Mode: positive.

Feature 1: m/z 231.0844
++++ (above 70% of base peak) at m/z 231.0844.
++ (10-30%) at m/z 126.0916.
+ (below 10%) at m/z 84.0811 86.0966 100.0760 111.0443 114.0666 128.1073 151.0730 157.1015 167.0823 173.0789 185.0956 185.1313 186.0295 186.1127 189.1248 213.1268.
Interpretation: Small ions: 157.1015 C12H13+, 126.0916 C7H12NO+, 114.0666 C4H8N3O+, 100.0760 C5H10NO+, 84.0811 C5H10N+. Possible markers: 84.0811 (lysine or pipecolate immonium). tR 74 s.

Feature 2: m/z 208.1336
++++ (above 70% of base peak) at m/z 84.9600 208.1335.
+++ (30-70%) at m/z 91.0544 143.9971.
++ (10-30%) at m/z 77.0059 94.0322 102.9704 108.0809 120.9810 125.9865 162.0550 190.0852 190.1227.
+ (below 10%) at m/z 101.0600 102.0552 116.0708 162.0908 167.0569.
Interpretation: Composition C12H18NO2+; not identified further. Some main peaks are unassigned, so the spectrum may be mixed. tR 87 s.

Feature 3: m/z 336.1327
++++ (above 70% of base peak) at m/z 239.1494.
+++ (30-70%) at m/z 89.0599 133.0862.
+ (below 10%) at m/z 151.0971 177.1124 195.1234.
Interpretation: [M+NH4]+ of C10H22O9S; best candidate, uncertain: O=S(=O)(O)OCCOCCOCCOCCOCCO. Confidence 0.69. tR 87 s.
Annotated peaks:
239.1494 C10H23O6+ (loss of H3NO3S)
177.1124 C8H17O4+
89.0599 C4H9O2+
Candidates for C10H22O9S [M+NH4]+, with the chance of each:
O=S(=O)(O)OCCOCCOCCOCCOCCO: 0.69
other: 0.31

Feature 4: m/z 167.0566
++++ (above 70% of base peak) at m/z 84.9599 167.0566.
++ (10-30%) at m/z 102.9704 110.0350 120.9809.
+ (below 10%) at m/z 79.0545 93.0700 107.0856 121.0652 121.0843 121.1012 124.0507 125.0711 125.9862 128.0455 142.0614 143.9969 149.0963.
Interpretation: Ion formula probably C6H7N4O2+. tR 78 s.

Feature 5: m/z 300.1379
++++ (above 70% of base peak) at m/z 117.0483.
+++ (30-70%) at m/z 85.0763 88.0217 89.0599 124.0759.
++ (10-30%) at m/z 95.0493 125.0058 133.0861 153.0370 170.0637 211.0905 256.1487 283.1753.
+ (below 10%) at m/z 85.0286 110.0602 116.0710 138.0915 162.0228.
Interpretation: Likely formula C13H21N3O3S ([M+H]+, ion C13H22N3O3S+). Confidence 0.85. tR 73 s.
Annotated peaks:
256.1487 C12H22N3OS+ (loss of CO2)
211.0905 C10H15N2OS+ (loss of C3H7NO2)
170.0637 C8H12NOS+
162.0228 C5H8NO3S+
153.0370 C8H9OS+
138.0915 C8H12NO+
125.0058 C6H5OS+
124.0759 C7H10NO+
117.0483 C4H9N2S+
116.0710 C5H10NO2+
110.0602 C6H8NO+
95.0493 C6H7O+
88.0217 C3H6NS+
85.0763 C4H9N2+
85.0286 C4H5O2+

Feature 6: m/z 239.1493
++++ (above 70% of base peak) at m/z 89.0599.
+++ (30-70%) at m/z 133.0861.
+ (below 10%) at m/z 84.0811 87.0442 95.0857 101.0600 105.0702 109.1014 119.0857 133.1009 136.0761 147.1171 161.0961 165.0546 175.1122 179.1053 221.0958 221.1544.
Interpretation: Small ions: 136.0761 C8H10NO+, 89.0599 C4H9O2+, 84.0811 C5H10N+. Possible markers: 89.0599 (polyethylene glycol unit). Tentative formulas, best first: C10H23O6+ (score 0.40, explains 58%). tR 79 s.

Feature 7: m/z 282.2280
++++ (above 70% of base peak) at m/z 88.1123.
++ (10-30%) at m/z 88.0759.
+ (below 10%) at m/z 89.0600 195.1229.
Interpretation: Small ions: 88.1123 C5H14N+. tR 83 s.

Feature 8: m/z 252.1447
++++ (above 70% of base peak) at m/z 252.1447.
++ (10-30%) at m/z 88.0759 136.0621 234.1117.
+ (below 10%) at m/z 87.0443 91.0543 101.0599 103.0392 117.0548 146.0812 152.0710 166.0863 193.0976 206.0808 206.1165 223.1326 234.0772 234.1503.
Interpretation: Ion formula probably C10H22NO6+. This ion alone may not settle the call. Confidence 0.87. tR 75 s.
Annotated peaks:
252.1447 precursor
166.0863 C9H12NO2+ (loss of CH10O4)
152.0710 C8H10NO2+
146.0812 C6H12NO3+
117.0548 C5H9O3+
103.0392 C4H7O3+
101.0599 C5H9O2+
91.0543 C7H7+
88.0759 C4H10NO+
87.0443 C4H7O2+

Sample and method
Source given for the study: environmental samples
MS platform: Q Exactive
Preparation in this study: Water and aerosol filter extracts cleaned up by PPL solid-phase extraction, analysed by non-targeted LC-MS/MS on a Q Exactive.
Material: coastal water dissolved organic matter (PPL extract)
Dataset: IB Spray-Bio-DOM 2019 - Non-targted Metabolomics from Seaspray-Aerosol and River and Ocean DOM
